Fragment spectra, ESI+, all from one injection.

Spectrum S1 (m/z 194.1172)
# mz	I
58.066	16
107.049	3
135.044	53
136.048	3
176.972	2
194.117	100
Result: [M]+ of C11H16NO2; a weak lead is (4-carboxyphenyl)methyl-trimethylazanium, C[N+](C)(C)Cc1ccc(C(=O)O)cc1 or something close to it. Observed at 7 s.
Annotated peaks: m/z 58.066 C3H8N+ loss of C8H8O2; m/z 107.049 C7H7O+ loss of C4H9NO; m/z 135.044 C8H7O2+ loss of C3H9N; m/z 194.117 precursor
Possible structures for C11H16NO2 [M]+ (probability): (4-carboxyphenyl)methyl-trimethylazanium, C[N+](C)(C)Cc1ccc(C(=O)O)cc1: 0.35; (3-carboxyphenyl)methyl-trimethylazanium, C[N+](C)(C)Cc1cccc(C(=O)O)c1: 0.06; none of these: 0.59

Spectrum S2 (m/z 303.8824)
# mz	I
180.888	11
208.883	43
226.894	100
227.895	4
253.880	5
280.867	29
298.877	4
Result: Reads as inorganic or metal-containing ion. Observed at 7 s.

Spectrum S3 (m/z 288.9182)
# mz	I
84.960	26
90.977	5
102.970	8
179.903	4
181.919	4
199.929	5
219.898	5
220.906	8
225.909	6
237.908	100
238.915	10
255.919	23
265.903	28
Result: Reads as inorganic or metal-containing ion. Observed at 7 s.

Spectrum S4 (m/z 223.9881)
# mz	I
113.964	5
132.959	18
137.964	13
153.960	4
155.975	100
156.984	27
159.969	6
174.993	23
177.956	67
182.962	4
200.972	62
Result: Reads as inorganic or metal-containing ion. Observed at 8 s.

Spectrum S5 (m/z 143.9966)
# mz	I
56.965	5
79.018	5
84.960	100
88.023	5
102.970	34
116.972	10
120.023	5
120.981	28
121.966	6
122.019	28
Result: Reads as inorganic or metal-containing ion. Observed at 8 s.

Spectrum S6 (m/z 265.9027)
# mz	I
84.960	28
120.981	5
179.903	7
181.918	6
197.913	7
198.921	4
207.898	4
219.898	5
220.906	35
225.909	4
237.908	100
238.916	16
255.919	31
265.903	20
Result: Reads as inorganic or metal-containing ion. Observed at 8 s.

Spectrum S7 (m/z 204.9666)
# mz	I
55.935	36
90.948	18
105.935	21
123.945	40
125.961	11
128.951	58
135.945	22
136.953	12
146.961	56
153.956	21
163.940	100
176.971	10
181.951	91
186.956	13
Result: Reads as inorganic or metal-containing ion. Observed at 8 s.

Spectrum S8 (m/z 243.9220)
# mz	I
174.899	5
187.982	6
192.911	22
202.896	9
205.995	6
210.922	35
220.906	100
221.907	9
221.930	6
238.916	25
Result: Reads as inorganic or metal-containing ion. Observed at 9 s.

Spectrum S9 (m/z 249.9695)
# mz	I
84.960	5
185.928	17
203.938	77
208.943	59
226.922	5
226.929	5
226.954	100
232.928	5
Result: Reads as inorganic or metal-containing ion. Observed at 9 s.

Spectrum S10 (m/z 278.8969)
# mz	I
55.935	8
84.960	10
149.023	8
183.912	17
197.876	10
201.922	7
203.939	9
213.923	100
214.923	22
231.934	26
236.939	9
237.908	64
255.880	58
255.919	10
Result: Reads as inorganic or metal-containing ion. Observed at 9 s.

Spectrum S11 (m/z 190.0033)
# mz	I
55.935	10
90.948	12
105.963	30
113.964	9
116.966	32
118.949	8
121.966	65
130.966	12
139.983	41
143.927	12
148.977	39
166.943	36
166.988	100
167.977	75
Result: Reads as inorganic or metal-containing ion. Observed at 10 s.

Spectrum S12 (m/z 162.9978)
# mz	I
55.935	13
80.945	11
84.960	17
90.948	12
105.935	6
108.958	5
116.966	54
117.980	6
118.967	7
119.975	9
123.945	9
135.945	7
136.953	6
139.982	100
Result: Reads as inorganic or metal-containing ion. Observed at 10 s.

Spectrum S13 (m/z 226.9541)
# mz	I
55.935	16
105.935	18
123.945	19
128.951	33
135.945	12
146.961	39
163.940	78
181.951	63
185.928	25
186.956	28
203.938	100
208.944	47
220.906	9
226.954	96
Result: Reads as inorganic or metal-containing ion. Observed at 10 s.

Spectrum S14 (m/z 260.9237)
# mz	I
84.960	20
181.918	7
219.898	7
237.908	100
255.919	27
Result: Reads as inorganic or metal-containing ion. Observed at 11 s.

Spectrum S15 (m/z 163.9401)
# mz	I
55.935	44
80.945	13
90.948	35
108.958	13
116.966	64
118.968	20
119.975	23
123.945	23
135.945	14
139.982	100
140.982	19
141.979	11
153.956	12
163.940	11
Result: Reads as inorganic or metal-containing ion. Observed at 12 s.

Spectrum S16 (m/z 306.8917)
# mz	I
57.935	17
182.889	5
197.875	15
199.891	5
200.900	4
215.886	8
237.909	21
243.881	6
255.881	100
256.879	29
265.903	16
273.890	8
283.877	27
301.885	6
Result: Reads as inorganic or metal-containing ion. Observed at 12 s.

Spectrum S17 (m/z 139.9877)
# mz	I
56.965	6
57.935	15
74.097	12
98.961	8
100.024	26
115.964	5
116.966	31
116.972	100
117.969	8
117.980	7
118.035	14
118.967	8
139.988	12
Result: Reads as inorganic or metal-containing ion. Observed at 13 s.

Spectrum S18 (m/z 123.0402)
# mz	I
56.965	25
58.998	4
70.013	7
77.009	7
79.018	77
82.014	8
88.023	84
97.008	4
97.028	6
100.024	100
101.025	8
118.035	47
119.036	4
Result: Probably not a sample metabolite as such: magnesium adduct ion, MgC4H7N2O+. This scan alone may not settle the call. Observed at 13 s.

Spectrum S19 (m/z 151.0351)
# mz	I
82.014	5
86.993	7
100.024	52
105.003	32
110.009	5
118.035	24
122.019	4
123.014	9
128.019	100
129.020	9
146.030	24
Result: Probably not a sample metabolite as such: magnesium adduct ion, MgC5H7N2O2+. Observed at 13 s.

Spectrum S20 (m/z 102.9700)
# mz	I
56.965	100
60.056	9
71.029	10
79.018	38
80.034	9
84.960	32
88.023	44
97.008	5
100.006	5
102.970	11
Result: Probably not a sample metabolite as such: calcium adduct ion, CaC2H2NNa+. Observed at 14 s.

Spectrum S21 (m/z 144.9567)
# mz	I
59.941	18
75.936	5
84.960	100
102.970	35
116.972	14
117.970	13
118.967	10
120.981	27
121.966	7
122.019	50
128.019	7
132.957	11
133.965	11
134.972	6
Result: Reads as inorganic or metal-containing ion. Observed at 14 s.

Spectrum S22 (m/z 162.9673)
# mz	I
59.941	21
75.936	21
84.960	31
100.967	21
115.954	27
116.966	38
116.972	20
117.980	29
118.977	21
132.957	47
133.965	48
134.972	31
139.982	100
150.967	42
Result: Reads as inorganic or metal-containing ion. Observed at 14 s.

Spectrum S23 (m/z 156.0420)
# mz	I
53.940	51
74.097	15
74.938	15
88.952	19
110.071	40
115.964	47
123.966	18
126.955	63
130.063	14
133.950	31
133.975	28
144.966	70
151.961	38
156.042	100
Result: Reads as inorganic or metal-containing ion. This scan alone may not settle the call. Observed at 15 s.

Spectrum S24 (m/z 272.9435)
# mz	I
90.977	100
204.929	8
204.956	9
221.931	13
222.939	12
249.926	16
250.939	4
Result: Reads as inorganic or metal-containing ion. Observed at 15 s.

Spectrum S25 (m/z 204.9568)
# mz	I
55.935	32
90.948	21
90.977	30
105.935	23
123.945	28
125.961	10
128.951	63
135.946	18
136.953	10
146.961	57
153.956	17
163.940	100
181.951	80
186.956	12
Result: Reads as inorganic or metal-containing ion. Observed at 16 s.

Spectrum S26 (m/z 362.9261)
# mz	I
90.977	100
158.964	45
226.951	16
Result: Probably not a sample metabolite as such: salt cluster ion, C5H5O10Na6+. Observed at 16 s.

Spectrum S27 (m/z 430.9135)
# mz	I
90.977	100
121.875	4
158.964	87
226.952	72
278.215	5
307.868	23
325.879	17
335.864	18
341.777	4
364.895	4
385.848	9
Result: Reads as inorganic or metal-containing ion. Observed at 16 s.

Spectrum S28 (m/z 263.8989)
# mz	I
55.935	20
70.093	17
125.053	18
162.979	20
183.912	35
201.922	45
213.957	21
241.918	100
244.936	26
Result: Reads as inorganic or metal-containing ion. Observed at 16 s.

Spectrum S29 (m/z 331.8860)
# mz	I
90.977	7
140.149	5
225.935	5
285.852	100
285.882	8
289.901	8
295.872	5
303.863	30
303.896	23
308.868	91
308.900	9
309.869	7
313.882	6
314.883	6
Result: Reads as inorganic or metal-containing ion. Observed at 16 s.

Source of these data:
MS platform: Q Exactive
Run details: method: Luna 1.6 um C18 PS; run type: blank
Project: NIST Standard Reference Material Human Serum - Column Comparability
